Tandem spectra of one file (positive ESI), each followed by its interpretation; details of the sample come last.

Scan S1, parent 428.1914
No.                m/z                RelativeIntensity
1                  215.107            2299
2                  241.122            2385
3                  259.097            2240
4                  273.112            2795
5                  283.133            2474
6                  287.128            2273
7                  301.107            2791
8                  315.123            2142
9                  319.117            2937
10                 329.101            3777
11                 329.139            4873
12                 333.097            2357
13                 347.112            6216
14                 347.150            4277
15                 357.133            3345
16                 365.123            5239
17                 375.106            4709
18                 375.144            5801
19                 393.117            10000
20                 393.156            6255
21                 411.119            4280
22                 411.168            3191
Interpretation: Likely formula C20H26O9 ([M+NH4]+, ion C20H30NO9+). Retention time: 4.0 min.

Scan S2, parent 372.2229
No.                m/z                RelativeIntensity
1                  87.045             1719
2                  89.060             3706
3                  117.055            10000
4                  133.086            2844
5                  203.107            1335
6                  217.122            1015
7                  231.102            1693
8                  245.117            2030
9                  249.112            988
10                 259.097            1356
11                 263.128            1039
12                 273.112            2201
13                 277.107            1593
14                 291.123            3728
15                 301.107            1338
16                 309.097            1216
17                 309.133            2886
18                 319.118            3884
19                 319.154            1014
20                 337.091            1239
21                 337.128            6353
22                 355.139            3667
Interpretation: By mass alone: 133.086 C6H13O3+, 117.055 C5H9O3+, 89.060 C4H9O2+, 87.045 C4H7O2+. Often a marker: 133.086 (polyethylene glycol unit), 89.060 (polyethylene glycol unit); isomers are possible. Retention time: 4.1 min.

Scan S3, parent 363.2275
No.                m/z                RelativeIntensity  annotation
1                  95.086             503                C7H11+
2                  105.070            2147               C8H9+
3                  109.102            576                C8H13+
4                  118.050            682                C4H8NO3+
5                  119.086            923                C9H11+
6                  121.065            275                C8H9O+
7                  131.086            239                C10H11+
8                  145.101            432                C11H13+
9                  157.101            183                C12H13+
10                 169.101            321                C13H13+
11                 201.164            210                C15H21+
12                 211.148            282                C16H19+
13                 229.159            560                C16H21O+
14                 245.153            352
15                 246.186            248                C16H24NO+
16                 299.129            190
17                 317.142            236
18                 319.202            3503
19                 331.128            230
20                 345.142            500
21                 345.215            284
22                 363.228            10000              precursor
Interpretation: Ion formula C20H31N2O4+; adduct and structure open. Estimated probability 0.92. Retention time: 4.2 min.

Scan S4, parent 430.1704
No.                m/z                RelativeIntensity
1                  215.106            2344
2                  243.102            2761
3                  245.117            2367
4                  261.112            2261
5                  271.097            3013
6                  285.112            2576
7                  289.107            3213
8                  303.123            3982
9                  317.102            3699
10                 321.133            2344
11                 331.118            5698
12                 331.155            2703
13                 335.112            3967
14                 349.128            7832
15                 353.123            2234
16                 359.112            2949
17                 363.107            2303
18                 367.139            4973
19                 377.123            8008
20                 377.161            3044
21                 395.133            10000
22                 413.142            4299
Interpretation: Likely formula C19H24O10 ([M+NH4]+, ion C19H28NO10+). Retention time: 4.2 min.

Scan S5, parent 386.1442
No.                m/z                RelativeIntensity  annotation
1                  117.055            4121               C5H9O3+
2                  217.086            2197               C13H13O3+
3                  231.102            2493               C14H15O3+
4                  245.118            2434               C15H17O3+
5                  259.097            2793               C15H15O4+
6                  259.133            2717               C16H19O3+
7                  263.091            2275
8                  277.107            3284               C15H17O5+
9                  287.092            2415               C16H15O5+ loss of CH9NO4
10                 287.128            4541
11                 291.087            2202               C15H15O6+ loss of C2H9NO3
12                 305.102            5581               C16H17O6+ loss of CH7NO3
13                 305.139            6001
14                 315.123            3569
15                 323.113            5762               C16H19O7+ loss of CH5NO2
16                 323.149            2876
17                 333.097            4060
18                 333.134            8301
19                 351.107            8555
20                 351.145            10000
21                 369.118            5698
22                 369.155            4543
Interpretation: Likely formula C17H20O9 ([M+NH4]+, ion C17H24NO9+). Estimated probability 0.94. Retention time: 4.0 min.

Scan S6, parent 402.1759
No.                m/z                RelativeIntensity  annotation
1                  137.060            2664               C8H9O2+
2                  155.070            5278               C8H11O3+
3                  167.070            3779               C9H11O3+
4                  195.065            4773               C10H11O4+
5                  213.075            5601
6                  215.106            2568               C14H15O2+
7                  231.085            7808
8                  243.102            2739               C15H15O3+
9                  261.112            3477               C15H17O4+
10                 275.128            3259               C16H19O4+
11                 289.107            3845               C16H17O5+
12                 303.123            5068               C17H19O5+ loss of CH9NO4
13                 307.118            4143               C16H19O6+ loss of C2H9NO3
14                 321.133            6226
15                 325.128            2759
16                 331.118            2825
17                 335.112            2659
18                 339.144            4785               C17H23O7+ loss of CH5NO2
19                 349.128            7358
20                 367.101            2729
21                 367.139            10000
22                 385.150            4036               C18H25O9+ loss of NH3
Interpretation: Ion formula C18H28NO9+; adduct and structure open. Estimated probability 1.00. Retention time: 4.5 min.

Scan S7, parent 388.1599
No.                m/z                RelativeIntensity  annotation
1                  205.086            1959               C12H13O3+
2                  219.101            2026               C13H15O3+
3                  229.086            1847               C14H13O3+
4                  247.096            3198
5                  261.112            3296               C15H17O4+
6                  265.107            2141               C14H17O5+
7                  275.092            3005               C15H15O5+
8                  279.123            2253               C15H19O5+
9                  289.108            4077               C16H17O5+ loss of CH9NO4
10                 289.144            2155
11                 293.102            3323               C15H17O6+ loss of C2H9NO3
12                 307.118            6992               C16H19O6+ loss of CH7NO3
13                 311.113            2069               C15H19O7+ loss of C2H7NO2
14                 317.102            2231
15                 317.139            1824
16                 321.097            1840               C16H17O7+ loss of CH9NO2
17                 325.129            5161               C16H21O7+ loss of CH5NO2
18                 335.113            6440
19                 335.150            2905
20                 353.123            10000
21                 353.160            2637
22                 371.134            4014               C17H23O9+ loss of NH3
Interpretation: Likely formula C17H22O9 ([M+NH4]+, ion C17H26NO9+). Estimated probability 0.98. Retention time: 4.1 min.

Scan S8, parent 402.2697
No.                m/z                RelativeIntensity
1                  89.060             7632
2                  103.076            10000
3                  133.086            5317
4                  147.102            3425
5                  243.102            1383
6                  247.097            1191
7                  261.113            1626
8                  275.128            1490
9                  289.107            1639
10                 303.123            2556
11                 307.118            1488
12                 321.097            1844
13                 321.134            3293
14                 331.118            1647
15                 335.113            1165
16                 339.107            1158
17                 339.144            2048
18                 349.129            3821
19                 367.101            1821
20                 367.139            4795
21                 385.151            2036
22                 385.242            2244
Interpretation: [M+NH4]+ of C17H36O9; a weak lead is COCCOCCOCCOCCOCCOCCOCCOCCO or something close to it. Much of the strong signal is not assigned to this ion. Retention time: 4.2 min.

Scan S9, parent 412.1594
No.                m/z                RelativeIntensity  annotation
1                  229.123            2220               C15H17O2+
2                  257.117            2634               C16H17O3+
3                  271.097            2401               C16H15O4+
4                  271.134            2479               C17H19O3+
5                  285.113            3279               C17H17O4+
6                  289.108            2268               C16H17O5+
7                  303.123            2898               C17H19O5+
8                  313.107            3438               C18H17O5+ loss of CH9NO4
9                  313.144            3672
10                 317.103            2839               C17H17O6+ loss of C2H9NO3
11                 331.118            5889
12                 331.155            4185
13                 341.139            3125
14                 349.129            6436               C18H21O7+ loss of CH5NO2
15                 359.112            5312
16                 359.150            5815
17                 377.123            10000
18                 377.161            8252
19                 394.147            2986
20                 395.135            7788               C19H23O9+ loss of NH3
21                 395.173            3711
22                 412.159            2905               precursor
Interpretation: Likely formula C19H22O9 ([M+NH4]+, ion C19H26NO9+). Estimated probability 0.91. Retention time: 4.4 min.

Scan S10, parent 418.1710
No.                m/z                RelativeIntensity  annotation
1                  217.085            2646
2                  231.102            3271
3                  245.117            2454               C15H17O3+
4                  259.097            3313               C15H15O4+
5                  263.091            2632
6                  277.108            4246               C15H17O5+
7                  287.092            3142               C16H15O5+
8                  291.124            4360               C16H19O5+
9                  305.103            4785               C16H17O6+
10                 309.134            2449               C16H21O6+
11                 319.118            5815               C17H19O6+ loss of CH9NO4
12                 323.113            5117               C16H19O7+ loss of C2H9NO3
13                 333.098            2482               C17H17O7+ loss of CH11NO3
14                 337.129            9448               C17H21O7+ loss of CH7NO3
15                 347.113            3867
16                 347.150            2484
17                 351.109            3706               C17H19O8+ loss of CH9NO2
18                 355.140            5137               C17H23O8+ loss of CH5NO2
19                 365.124            8350               C18H21O8+ loss of 2 H2O + NH3
20                 365.161            2578
21                 383.132            10000
22                 401.142            3130
Interpretation: Likely formula C18H24O10 ([M+NH4]+, ion C18H28NO10+). Estimated probability 0.95. Retention time: 4.4 min.

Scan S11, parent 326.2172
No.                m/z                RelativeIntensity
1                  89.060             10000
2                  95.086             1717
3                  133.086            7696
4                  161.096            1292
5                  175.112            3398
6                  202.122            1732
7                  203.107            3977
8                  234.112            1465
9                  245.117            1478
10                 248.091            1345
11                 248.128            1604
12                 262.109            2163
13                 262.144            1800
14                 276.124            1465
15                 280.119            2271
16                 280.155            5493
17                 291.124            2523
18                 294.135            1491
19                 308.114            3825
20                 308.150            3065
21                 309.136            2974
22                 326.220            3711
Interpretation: Likely formula C14H28O7 ([M+NH4]+, ion C14H32NO7+). Retention time: 4.1 min.

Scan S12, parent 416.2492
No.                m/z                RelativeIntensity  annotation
1                  89.060             3286               C4H9O2+
2                  117.055            10000              C5H9O3+
3                  133.086            2260               C6H13O3+
4                  161.081            1043               C7H13O4+
5                  177.112            555                C8H17O4+
6                  335.111            508
7                  353.122            407
8                  363.105            406
9                  363.143            471
10                 381.116            659
11                 381.154            469
12                 399.220            681
Interpretation: [M+NH4]+ of C17H34O10; a weak lead is COC(=O)COCCOCCOCCOCCOCCOCCOCCO or something close to it. Estimated probability 0.52. Retention time: 4.3 min.
Possible structures for C17H34O10 [M+NH4]+ (probability): COC(=O)COCCOCCOCCOCCOCCOCCOCCO, p=38% | something else, p=62%

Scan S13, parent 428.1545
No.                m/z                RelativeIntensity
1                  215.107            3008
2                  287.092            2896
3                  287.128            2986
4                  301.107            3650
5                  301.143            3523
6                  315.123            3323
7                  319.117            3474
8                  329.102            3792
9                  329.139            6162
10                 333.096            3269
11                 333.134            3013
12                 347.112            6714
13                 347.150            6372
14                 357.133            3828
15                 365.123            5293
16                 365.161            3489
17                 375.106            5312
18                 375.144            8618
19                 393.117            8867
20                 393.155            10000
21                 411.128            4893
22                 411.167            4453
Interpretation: Likely formula C19H22O10 ([M+NH4]+, ion C19H26NO10+). Retention time: 4.2 min.

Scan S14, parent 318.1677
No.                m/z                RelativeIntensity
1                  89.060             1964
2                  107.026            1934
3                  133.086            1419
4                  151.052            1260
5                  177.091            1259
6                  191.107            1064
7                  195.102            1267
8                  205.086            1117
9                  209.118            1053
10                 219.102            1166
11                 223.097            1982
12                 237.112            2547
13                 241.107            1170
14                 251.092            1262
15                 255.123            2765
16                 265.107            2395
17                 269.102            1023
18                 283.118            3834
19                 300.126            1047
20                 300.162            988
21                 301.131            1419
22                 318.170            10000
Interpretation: Likely calcium adduct ion: CaC10H29N3O4Na+. Estimated probability 0.64. Retention time: 4.5 min.

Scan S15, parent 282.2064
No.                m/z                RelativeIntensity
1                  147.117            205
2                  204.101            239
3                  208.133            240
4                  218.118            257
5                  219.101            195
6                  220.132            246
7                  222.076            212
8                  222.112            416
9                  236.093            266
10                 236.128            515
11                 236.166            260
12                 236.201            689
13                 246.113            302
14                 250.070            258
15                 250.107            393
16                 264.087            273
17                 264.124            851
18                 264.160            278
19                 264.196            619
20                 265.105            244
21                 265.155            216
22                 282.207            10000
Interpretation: Tentative composition C16H28NO3+. Retention time: 3.9 min.

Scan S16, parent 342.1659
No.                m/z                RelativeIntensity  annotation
1                  84.081             1870               C5H10N+
2                  89.060             3875               C4H9O2+
3                  99.045             1407               C5H7O2+
4                  107.071            4343               C4H11O3+
5                  159.080            1348               C11H11O+
6                  163.133            10000              C8H19O3+
7                  215.107            1139               C14H15O2+
8                  233.117            1300               C12H15N3O2+•
9                  243.101            1411               C13H13N3O2+•
10                 251.105            1050
11                 261.112            2568
12                 264.133            1215
13                 265.115            1172
14                 279.124            2478
15                 282.144            3308
16                 283.129            1624               C13H19N2O5+ loss of C2H5NO
17                 289.107            2135
18                 300.155            1674
19                 307.118            4854
20                 324.154            3945
21                 325.128            4351
22                 342.167            5210               precursor
Interpretation: Tentative composition C15H24N3O6+. A better scan would help confirm this. Estimated probability 0.69. Retention time: 4.1 min.

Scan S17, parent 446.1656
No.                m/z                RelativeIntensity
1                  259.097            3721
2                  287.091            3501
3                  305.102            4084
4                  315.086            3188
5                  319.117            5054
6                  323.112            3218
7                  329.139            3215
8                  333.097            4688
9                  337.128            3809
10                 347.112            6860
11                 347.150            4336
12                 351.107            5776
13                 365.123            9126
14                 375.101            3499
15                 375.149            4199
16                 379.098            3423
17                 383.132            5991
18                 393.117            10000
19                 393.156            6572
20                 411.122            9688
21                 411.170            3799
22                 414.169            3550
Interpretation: Tentative composition C19H28NO11+. Retention time: 4.1 min.

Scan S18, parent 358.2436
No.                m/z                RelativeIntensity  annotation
1                  89.060             7568               C4H9O2+
2                  103.076            10000              C5H11O2+
3                  133.086            5386               C6H13O3+
4                  147.102            3784               C7H15O3+
5                  177.112            1294               C8H17O4+
6                  277.107            461
7                  295.118            518
8                  305.102            443
9                  323.112            880
10                 341.124            534
11                 341.217            2981
Interpretation: [M+NH4]+ of C15H32O8; a weak lead is COCCOCCOCCOCCOCCOCCOCCO or something close to it. Estimated probability 0.51. Retention time: 4.0 min.
Possible structures for C15H32O8 [M+NH4]+ (probability): COCCOCCOCCOCCOCCOCCOCCO, p=40% | something else, p=60%

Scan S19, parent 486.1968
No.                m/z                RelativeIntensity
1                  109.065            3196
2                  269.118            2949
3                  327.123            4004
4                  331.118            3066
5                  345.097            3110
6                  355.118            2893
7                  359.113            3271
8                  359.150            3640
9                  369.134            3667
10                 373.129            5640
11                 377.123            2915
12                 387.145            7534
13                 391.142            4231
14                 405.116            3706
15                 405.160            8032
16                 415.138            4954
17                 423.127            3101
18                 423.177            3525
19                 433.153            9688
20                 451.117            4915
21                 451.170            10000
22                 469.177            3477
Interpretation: Likely formula C22H28O11 ([M+NH4]+, ion C22H32NO11+). Retention time: 4.4 min.

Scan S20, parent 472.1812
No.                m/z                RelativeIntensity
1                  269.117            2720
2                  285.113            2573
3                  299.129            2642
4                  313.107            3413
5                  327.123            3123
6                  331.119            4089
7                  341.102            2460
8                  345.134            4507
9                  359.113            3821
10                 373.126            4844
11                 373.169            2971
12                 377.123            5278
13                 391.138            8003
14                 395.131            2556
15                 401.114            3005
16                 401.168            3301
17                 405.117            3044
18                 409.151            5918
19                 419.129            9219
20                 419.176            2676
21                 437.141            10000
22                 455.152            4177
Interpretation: Likely formula C21H26O11 ([M+NH4]+, ion C21H30NO11+). Retention time: 4.4 min.

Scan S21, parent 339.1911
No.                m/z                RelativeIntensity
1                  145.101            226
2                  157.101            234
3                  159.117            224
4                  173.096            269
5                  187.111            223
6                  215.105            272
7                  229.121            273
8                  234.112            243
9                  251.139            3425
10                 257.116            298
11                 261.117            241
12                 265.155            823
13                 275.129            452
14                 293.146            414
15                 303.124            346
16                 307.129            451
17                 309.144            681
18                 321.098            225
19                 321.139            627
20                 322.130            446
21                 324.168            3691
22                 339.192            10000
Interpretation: Tentative composition C17H27N2O5+. A better scan would help confirm this. Retention time: 4.1 min.

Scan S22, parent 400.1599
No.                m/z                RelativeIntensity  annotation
1                  215.107            2189               C14H15O2+
2                  231.102            2703               C14H15O3+
3                  245.117            2219               C15H17O3+
4                  259.097            3208               C15H15O4+
5                  273.113            3381               C16H17O4+
6                  277.108            2375               C15H17O5+
7                  287.092            2422               C16H15O5+
8                  291.123            3247               C16H19O5+
9                  301.107            3645               C17H17O5+ loss of CH9NO4
10                 301.144            4058
11                 305.102            3430               C16H17O6+ loss of C2H9NO3
12                 319.118            6694               C17H19O6+ loss of CH7NO3
13                 319.154            4019
14                 323.113            2197               C16H19O7+ loss of C2H7NO2
15                 329.139            2496
16                 337.129            6523               C17H21O7+ loss of CH5NO2
17                 347.112            5220
18                 347.150            5752
19                 365.123            10000
20                 365.161            6401
21                 383.134            5928               C18H23O9+ loss of NH3
22                 383.172            2308
Interpretation: Likely formula C18H22O9 ([M+NH4]+, ion C18H26NO9+). Estimated probability 0.98. Retention time: 4.5 min.

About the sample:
Source given for the study: environmental samples
Mass spectrometer: Q Exactive
Preparation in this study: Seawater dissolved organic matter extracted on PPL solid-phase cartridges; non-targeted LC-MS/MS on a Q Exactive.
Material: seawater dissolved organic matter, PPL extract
Extract: PPL solid-phase extraction
Setting: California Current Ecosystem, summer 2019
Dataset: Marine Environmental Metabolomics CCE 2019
